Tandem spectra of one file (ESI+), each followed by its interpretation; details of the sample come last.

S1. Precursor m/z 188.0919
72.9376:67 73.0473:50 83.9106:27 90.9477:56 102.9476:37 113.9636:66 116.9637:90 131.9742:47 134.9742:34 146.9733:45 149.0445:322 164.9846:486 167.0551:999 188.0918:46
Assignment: Reads as siloxane background ion. Estimated probability 0.95. Elutes at 374 s.

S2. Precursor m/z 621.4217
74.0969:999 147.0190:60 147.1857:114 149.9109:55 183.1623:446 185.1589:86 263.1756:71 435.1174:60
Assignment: Tentative formulas, best first: C33H57N4O7+, score 0.12. Low-mass fragments fit 74.0969 C4H12N+. Elutes at 756 s.

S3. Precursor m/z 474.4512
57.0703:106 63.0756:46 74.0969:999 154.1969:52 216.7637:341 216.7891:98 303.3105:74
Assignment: Low-mass fragments fit 74.0969 C4H12N+, 57.0703 C4H9+. Elutes at 809 s.

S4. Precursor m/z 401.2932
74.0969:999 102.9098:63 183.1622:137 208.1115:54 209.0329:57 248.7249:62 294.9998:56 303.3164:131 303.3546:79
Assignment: Neutral losses: H3PO4 to 303.3164. Low-mass fragments fit 74.0969 C4H12N+. Elutes at 824 s.

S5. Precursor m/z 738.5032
55.0550:51[C4H7+] 56.0342:46 67.0549:136[C5H7+] 69.0705:136[C5H9+] 77.0544:44 81.0705:120[C6H9+] 83.0860:150[C6H11+] 93.0704:43[C7H9+] 95.0858:135[C7H11+] 97.1012:96[C7H13+] 109.1013:66[C8H13+] 120.9662:999 121.1011:123[C9H13+] 135.1172:76[C10H15+] 164.0082:845[C2H8NNaO4P+] 350.8851:42 425.1324:44 575.5007:274[C35H68NaO4+ (C4H6NO4P lost)] 597.4849:348[C37H66NaO4+ (C2H8NO4P lost)] 695.4607:80 719.8207:47
Assignment: The ion is C39H74NNaO8P+. Estimated probability 0.93. Elutes at 830 s.

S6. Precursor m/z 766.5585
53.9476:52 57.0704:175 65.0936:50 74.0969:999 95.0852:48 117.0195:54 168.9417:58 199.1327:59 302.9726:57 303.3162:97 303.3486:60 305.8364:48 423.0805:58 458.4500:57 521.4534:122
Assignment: Low-mass fragments fit 74.0969 C4H12N+, 57.0704 C4H9+. Elutes at 848 s.

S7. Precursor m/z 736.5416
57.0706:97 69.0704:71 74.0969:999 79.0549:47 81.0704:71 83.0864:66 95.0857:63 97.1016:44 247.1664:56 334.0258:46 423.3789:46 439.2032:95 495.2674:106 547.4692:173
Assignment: Low-mass fragments fit 95.0857 C7H11+, 81.0704 C6H9+, 74.0969 C4H12N+, 69.0704 C5H9+. Elutes at 890 s.

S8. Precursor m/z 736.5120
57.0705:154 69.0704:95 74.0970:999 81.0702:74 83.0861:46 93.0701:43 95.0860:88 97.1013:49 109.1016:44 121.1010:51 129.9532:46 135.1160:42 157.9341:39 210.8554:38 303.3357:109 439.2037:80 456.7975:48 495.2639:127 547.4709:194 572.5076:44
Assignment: Low-mass fragments fit 121.1010 C9H13+, 95.0860 C7H11+, 81.0702 C6H9+, 74.0970 C4H12N+, 69.0704 C5H9+. Elutes at 907 s.

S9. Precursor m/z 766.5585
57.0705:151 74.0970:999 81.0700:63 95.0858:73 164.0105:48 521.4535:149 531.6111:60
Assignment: Low-mass fragments fit 95.0858 C7H11+, 81.0700 C6H9+. Elutes at 907 s.

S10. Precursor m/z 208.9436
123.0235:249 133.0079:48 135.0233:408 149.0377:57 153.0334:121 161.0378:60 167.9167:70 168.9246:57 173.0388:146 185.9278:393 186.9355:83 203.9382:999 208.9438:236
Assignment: Reads as inorganic or metal-containing ion. Estimated probability 0.80. Elutes at 953 s.

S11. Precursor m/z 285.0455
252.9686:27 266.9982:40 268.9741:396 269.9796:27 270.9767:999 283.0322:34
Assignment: Reads as inorganic or metal-containing ion. Estimated probability 0.80. Elutes at 1015 s.

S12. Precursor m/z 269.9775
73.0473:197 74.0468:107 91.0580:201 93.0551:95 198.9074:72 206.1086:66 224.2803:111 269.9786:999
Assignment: Reads as siloxane background ion. A better scan would help confirm this. Estimated probability 0.93. Elutes at 1061 s.

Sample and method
Species: Escherichia coli
Mass spectrometer: Q Exactive HF
Preparation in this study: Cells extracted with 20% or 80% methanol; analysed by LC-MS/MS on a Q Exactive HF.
Sample metadata: genotype: wild type; strain: BW25113; extract: 20% methanol
Study: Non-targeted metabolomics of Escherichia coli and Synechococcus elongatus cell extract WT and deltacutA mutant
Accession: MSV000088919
